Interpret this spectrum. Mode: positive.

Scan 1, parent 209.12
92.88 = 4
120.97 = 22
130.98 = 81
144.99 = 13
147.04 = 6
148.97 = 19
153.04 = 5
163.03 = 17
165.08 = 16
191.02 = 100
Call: Tentative composition C12H17O3+. This spectrum alone may not be enough to confirm it.

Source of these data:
Instrument: LTQ-FT
